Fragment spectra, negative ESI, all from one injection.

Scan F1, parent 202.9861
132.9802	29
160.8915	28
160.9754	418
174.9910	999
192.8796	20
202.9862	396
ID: Tentative formulas, best first: C6H4ClN2O4- 0.19. Mass differences fit CO to 174.9910, C2H2O to 160.9754. Observed at 8.2 min. Collision energy 30.

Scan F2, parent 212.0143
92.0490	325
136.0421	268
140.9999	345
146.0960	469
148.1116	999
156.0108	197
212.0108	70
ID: Unknown. The spectrum may be mixed. Observed at 8.1 min. Collision energy 30.

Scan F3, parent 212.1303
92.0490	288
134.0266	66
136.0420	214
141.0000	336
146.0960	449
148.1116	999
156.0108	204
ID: Unassigned. The spectrum may be mixed. Observed at 8.1 min. Collision energy 30.

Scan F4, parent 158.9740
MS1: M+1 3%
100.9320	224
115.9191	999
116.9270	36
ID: Reads as inorganic or metal-containing ion. Confidence 0.80. Observed at 8.3 min. Collision energy 30.

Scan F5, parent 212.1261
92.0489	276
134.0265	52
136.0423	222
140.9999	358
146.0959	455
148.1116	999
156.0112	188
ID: Unknown. The spectrum may be mixed. Observed at 8.3 min. Collision energy 30.

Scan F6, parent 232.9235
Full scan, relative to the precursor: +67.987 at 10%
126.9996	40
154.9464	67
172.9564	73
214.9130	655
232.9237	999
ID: Reads as inorganic or metal-containing ion. Confidence 0.80. Observed at 8.2 min. Collision energy 30.

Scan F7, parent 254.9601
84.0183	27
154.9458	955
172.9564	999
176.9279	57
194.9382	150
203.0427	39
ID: Reads as inorganic or metal-containing ion. Confidence 0.80. The spectrum may be mixed. Observed at 8.2 min. Collision energy 30.

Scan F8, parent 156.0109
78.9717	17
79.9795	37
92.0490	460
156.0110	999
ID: Tentative formulas, best first: C6H6NO2S- 0.62. If right, neutral C6H7NO2S, [M-H]-. Observed at 8.2 min. Collision energy 30.

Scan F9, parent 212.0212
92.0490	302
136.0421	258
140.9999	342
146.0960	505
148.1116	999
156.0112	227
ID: No annotation. The spectrum may be mixed. Observed at 8.2 min. Collision energy 30.

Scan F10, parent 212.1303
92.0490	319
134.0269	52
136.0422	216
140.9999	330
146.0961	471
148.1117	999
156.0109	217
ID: Unknown. The spectrum may be mixed. Observed at 8.2 min. Collision energy 30.

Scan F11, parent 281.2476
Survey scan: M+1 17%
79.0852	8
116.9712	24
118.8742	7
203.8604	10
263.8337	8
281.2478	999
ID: Ion formula probably C18H33O2-. Observed at 8.2 min. Collision energy 30.

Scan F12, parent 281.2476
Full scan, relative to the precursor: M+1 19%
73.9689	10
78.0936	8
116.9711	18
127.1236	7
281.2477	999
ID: Ion formula probably C18H33O2-. Observed at 8.1 min. Collision energy 30.

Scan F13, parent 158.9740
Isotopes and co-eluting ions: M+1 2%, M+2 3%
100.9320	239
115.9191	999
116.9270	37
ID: Reads as inorganic or metal-containing ion. Confidence 0.80. Observed at 8.2 min. Collision energy 30.

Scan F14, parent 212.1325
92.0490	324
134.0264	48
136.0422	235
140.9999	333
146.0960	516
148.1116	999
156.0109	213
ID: Unassigned. The spectrum may be mixed. Observed at 8.1 min. Collision energy 30.

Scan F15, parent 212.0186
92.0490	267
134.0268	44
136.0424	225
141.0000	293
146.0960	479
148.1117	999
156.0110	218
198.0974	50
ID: No confident match or formula. The spectrum may be mixed. Observed at 8.1 min. Collision energy 30.

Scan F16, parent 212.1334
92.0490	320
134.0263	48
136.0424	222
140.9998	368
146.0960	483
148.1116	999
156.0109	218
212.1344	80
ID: Unassigned. The spectrum may be mixed. Observed at 8.3 min. Collision energy 30.

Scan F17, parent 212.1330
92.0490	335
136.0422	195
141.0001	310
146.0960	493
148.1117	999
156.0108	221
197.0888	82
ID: Not annotated. The spectrum may be mixed. Observed at 8.2 min. Collision energy 30.

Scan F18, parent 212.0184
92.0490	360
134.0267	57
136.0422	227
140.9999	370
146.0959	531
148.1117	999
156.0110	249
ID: No confident match or formula. The spectrum may be mixed. Observed at 8.2 min. Collision energy 30.

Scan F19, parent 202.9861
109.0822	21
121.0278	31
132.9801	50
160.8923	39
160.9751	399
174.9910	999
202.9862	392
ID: Tentative formulas, best first: C6H4ClN2O4- 0.19. Mass differences fit CO to 174.9910, C2H2O to 160.9751. Observed at 8.2 min. Collision energy 30.

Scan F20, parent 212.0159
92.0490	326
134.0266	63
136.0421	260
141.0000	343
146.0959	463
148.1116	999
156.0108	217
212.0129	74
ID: Not annotated. The spectrum may be mixed. Observed at 8.1 min. Collision energy 30.

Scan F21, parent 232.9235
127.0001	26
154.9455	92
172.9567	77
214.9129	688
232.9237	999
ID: Reads as inorganic or metal-containing ion. Confidence 0.80. Observed at 8.2 min. Collision energy 30.

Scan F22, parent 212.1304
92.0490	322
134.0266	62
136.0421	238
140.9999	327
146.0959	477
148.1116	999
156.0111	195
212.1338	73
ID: No annotation. The spectrum may be mixed. Observed at 8.2 min. Collision energy 30.

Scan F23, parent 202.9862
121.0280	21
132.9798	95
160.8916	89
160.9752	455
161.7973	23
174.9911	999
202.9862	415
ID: Tentative formulas, best first: C6H4ClN2O4- 0.15. Mass differences fit CO to 174.9911, C2H2O to 160.9752. Observed at 8.2 min. Collision energy 30.

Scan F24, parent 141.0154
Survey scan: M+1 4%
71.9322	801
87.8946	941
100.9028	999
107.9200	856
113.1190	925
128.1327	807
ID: Reads as inorganic or metal-containing ion. Confidence 0.65. Observed at 8.1 min. Collision energy 30.

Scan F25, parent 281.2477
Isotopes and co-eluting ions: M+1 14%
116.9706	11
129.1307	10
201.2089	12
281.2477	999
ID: Likely formula C18H34O2 ([M-H]-, ion C18H33O2-). Observed at 8.3 min. Collision energy 30.

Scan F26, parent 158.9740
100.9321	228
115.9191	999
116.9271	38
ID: Reads as inorganic or metal-containing ion. Confidence 0.80. Observed at 8.1 min. Collision energy 30.

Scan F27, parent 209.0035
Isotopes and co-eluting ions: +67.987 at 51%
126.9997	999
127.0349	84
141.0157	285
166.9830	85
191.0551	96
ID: Likely salt cluster ion: C5H7O6Na2-. This scan alone may not settle the call. Confidence 0.94. Observed at 8.1 min. Collision energy 30.

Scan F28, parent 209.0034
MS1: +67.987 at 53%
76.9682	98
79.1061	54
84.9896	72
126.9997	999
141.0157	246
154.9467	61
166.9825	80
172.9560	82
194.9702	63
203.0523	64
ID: Likely salt cluster ion: C5H7O6Na2-. This scan alone may not settle the call. Confidence 0.94. Observed at 8.2 min. Collision energy 30.

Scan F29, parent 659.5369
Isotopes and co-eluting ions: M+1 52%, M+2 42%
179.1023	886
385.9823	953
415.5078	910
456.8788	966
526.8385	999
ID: Reads as inorganic or metal-containing ion. Confidence 0.65. Observed at 8.3 min. Collision energy 30.

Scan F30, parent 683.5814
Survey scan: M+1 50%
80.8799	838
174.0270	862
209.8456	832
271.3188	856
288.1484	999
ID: Ion formula probably C41H79O7-. This scan alone may not settle the call. Some main peaks are unassigned, so the spectrum may be mixed. Observed at 8.2 min. Collision energy 30.

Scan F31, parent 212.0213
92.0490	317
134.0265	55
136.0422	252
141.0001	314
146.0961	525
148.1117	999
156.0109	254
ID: Unknown. The spectrum may be mixed. Observed at 8.1 min. Collision energy 30.

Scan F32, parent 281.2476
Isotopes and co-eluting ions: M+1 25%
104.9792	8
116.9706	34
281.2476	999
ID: Ion formula probably C18H33O2-. This scan alone may not settle the call. Observed at 8.2 min. Collision energy 30.

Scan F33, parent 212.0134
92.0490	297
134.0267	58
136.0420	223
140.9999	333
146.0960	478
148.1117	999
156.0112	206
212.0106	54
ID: No annotation. The spectrum may be mixed. Observed at 8.2 min. Collision energy 30.

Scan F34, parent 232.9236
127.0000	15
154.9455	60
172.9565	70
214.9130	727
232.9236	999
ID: Reads as inorganic or metal-containing ion. Confidence 0.80. Observed at 8.2 min. Collision energy 30.

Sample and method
Source: Homo sapiens
Mass spectrometer: Thermo Q Exactive Plus Orbitrap
Preparation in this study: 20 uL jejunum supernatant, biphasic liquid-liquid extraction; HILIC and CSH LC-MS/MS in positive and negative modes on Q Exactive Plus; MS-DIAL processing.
Time: time point 14
Material: jejunum lumen supernatant
Method: CSH, negative mode
Run details: factor: Time point 14
Title: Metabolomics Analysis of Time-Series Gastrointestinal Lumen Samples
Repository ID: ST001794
